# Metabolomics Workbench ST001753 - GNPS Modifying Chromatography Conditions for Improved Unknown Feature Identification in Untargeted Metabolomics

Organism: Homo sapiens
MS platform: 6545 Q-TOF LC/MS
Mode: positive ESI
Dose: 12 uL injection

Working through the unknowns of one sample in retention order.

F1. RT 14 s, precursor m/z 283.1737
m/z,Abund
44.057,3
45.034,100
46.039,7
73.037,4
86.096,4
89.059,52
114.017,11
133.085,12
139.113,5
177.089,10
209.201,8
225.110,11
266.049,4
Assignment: Tentative composition C12H27O7+. Another ion of the same compound would help confirm this. (p = 0.59).
Peak assignments: 45.034 = C2H5O+; 89.059 = C4H9O2+; 133.085 = C6H13O3+; 139.113 = C9H15O+

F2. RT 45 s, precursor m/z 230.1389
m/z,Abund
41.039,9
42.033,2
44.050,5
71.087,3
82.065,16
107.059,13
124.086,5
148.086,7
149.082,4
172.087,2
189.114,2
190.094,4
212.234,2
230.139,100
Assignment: Ion formula C12H16N5+; adduct and structure open. Class: Diazines. A better scan would help confirm this. (p = 0.92).
Peak assignments: 41.039 = C3H5+; 42.033 = C2H4N+; 44.050 = C2H6N+; 82.065 = C5H8N+; 124.086 = C6H10N3+; 148.086 = C8H10N3+; 149.082 = C7H9N4+; 172.087 = C10H10N3+; 189.114 = C10H13N4+; 230.139 = C12H16N5+ precursor

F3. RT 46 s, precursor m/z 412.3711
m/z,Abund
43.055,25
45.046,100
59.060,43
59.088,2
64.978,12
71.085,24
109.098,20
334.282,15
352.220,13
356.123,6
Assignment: Low-mass fragments fit 71.085 C5H11+, 59.060 C2H7N2+, 43.055 C3H7+.

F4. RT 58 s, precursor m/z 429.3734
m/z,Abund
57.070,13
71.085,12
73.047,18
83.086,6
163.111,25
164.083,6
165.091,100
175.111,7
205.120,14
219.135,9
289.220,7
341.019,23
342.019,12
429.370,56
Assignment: Tentative composition C29H49O2+. (p = 0.59).
Peak assignments: 57.070 = C4H9+; 71.085 = C5H11+; 83.086 = C6H11+; 163.111 = C11H15O+; 165.091 = C10H13O2+; 175.111 = C12H15O+; 429.370 = C29H49O2+ precursor

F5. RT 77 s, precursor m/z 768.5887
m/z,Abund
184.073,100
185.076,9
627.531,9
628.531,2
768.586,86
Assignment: Tentative composition C44H83NO7P+. (p = 0.87).
Peak assignments: 184.073 = C5H15NO4P+; 627.531 = C41H71O4+; 768.586 = C44H83NO7P+ precursor

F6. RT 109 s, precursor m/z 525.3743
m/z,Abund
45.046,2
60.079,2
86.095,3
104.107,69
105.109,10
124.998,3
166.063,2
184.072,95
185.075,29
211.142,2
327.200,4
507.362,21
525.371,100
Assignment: Ion formula C26H55NO7P+; adduct and structure open. Class: Glycerophospholipids. What was isolated is the M+1 isotope of that ion. (p = 0.97)

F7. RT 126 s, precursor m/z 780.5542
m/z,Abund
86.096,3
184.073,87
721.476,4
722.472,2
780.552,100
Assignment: Tentative composition C42H80NNaO8P+. Class: Glycerophospholipids. Another ion of the same compound would help confirm this. (p = 0.89).
Peak assignments: 721.476 = C39H71NaO8P+; 780.552 = C42H80NNaO8P+ precursor

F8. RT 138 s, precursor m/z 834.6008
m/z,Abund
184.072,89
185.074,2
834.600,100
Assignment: Ion C48H85NO8P+, likely [M+H]+ of C48H84NO8P; structure open. (p = 0.83).
Peak assignments: 184.072 = C5H15NO4P+; 834.600 = C48H85NO8P+ precursor

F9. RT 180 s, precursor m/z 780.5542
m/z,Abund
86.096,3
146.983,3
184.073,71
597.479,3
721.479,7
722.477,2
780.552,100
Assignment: Tentative composition C42H80NNaO8P+. (p = 0.62).
Peak assignments: 86.096 = C5H12N+; 721.479 = C39H71NaO8P+; 780.552 = C42H80NNaO8P+ precursor

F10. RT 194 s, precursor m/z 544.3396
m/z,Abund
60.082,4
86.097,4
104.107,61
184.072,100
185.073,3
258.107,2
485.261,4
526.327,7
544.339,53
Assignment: A weak lead: LPC 20:4, C28H50NO7P, [M+H]+. (p = 0.60).
Peak assignments: 86.097 = C5H12N+; 104.107 = C5H14NO+; 184.072 = C5H15NO4P+; 526.327 = C28H49NO6P+; 544.339 = C28H51NO7P+ precursor

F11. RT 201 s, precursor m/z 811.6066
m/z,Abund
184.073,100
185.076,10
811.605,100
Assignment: Probably PC 38:4, C46H84NO8P, as [M+H]+. What was isolated is the M+1 isotope of that ion. (p = 0.88)

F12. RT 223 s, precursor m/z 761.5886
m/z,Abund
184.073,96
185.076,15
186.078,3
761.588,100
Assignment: A weak lead: PC 34:1, C42H82NO8P, [M+H]+. What was isolated is the M+1 isotope of that ion. (p = 0.68)

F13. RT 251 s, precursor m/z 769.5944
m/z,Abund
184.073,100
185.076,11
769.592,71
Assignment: Probably PC O-36:4, C44H82NO7P, as [M+H]+. What was isolated is the M+1 isotope of that ion. (p = 0.75)

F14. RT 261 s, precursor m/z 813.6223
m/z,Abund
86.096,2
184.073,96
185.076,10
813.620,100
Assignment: A weak lead: PC 38:3, C46H86NO8P, [M+H]+. What was isolated is the M+1 isotope of that ion. (p = 0.65)

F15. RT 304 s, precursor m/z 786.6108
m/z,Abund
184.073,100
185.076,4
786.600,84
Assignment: A weak lead: SM 38:4;O3, C43H81N2O7P, [M+NH4]+. A better scan would help confirm this. (p = 0.58).
Peak assignments: 184.073 = C5H15NO4P+

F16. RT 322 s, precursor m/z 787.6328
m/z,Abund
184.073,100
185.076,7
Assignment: Tentative composition C44H88N2O7P+. (p = 0.58).
Peak assignments: 184.073 = C5H15NO4P+

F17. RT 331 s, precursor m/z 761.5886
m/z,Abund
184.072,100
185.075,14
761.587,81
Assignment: A weak lead: PC 34:1, C42H82NO8P, [M+H]+. What was isolated is the M+1 isotope of that ion. (p = 0.62)

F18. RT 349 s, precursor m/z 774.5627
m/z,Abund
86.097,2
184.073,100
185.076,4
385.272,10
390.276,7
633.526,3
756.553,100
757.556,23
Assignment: Ion C42H81NO9P+, likely [M+H]+ of C42H80NO9P; structure open. (p = 0.79).
Peak assignments: 184.073 = C5H15NO4P+; 756.553 = C42H79NO8P+

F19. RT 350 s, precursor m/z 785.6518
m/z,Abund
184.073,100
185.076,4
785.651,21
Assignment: Probably SM 40:2;O2, C45H89N2O6P, as [M+H]+. (p = 0.89).
Peak assignments: 184.073 = C5H15NO4P+; 785.651 = C45H90N2O6P+ precursor

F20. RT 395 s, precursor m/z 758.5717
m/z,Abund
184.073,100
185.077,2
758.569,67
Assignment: Probably PC 34:2, C42H80NO8P, as [M+H]+. (p = 0.84).
Peak assignments: 184.073 = C5H15NO4P+; 758.569 = C42H81NO8P+ precursor

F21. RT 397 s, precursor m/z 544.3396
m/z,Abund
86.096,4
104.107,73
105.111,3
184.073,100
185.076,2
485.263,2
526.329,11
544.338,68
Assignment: Probably LPC 20:4, C28H50NO7P, as [M+H]+. (p = 0.89).
Peak assignments: 86.096 = C5H12N+; 104.107 = C5H14NO+; 184.073 = C5H15NO4P+; 526.329 = C28H49NO6P+; 544.338 = C28H51NO7P+ precursor

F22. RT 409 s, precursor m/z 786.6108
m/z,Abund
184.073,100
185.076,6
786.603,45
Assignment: A weak lead: SM 38:4;O3, C43H81N2O7P, [M+NH4]+. A better scan would help confirm this. (p = 0.63)

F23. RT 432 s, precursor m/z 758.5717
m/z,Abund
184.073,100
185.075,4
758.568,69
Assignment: Ion C42H81NO8P+, likely [M+H]+ of C42H80NO8P; structure open. Class: Glycerophospholipids. (p = 0.89).
Peak assignments: 184.073 = C5H15NO4P+; 758.568 = C42H81NO8P+ precursor

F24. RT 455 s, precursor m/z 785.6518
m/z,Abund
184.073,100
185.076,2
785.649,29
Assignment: Probably SM 40:2;O2, C45H89N2O6P, as [M+H]+. (p = 0.89).
Peak assignments: 184.073 = C5H15NO4P+; 785.649 = C45H90N2O6P+ precursor

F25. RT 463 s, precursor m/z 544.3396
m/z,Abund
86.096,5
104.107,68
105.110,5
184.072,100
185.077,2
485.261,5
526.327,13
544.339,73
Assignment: A weak lead: LPC 20:4, C28H50NO7P, [M+H]+. (p = 0.61).
Peak assignments: 86.096 = C5H12N+; 104.107 = C5H14NO+; 184.072 = C5H15NO4P+; 526.327 = C28H49NO6P+; 544.339 = C28H51NO7P+ precursor

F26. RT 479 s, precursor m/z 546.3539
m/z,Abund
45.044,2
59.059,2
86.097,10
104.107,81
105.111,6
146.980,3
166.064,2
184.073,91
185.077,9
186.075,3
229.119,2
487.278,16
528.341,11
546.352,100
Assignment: Tentative composition C26H54NNaO7P+. Class: Glycerophospholipids. (p = 0.67).
Peak assignments: 86.097 = C5H12N+; 104.107 = C5H14NO+; 487.278 = C23H45NaO7P+; 528.341 = C26H52NNaO6P+; 546.352 = C26H54NNaO7P+ precursor

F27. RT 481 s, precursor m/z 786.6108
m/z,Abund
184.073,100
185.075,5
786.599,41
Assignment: A weak lead: SM 38:4;O3, C43H81N2O7P, [M+NH4]+. A better scan would help confirm this. (p = 0.66)

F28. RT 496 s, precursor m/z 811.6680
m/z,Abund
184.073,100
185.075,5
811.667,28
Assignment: Ion C47H92N2O6P+, likely [M+H]+ of C47H91N2O6P; structure open. Class: Sphingolipids. (p = 0.89).
Peak assignments: 184.073 = C5H15NO4P+; 811.667 = C47H92N2O6P+ precursor

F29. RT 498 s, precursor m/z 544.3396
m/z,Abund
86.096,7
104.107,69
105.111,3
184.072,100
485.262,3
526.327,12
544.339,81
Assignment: A weak lead: LPC 20:4, C28H50NO7P, [M+H]+. (p = 0.61).
Peak assignments: 86.096 = C5H12N+; 104.107 = C5H14NO+; 184.072 = C5H15NO4P+; 526.327 = C28H49NO6P+; 544.339 = C28H51NO7P+ precursor
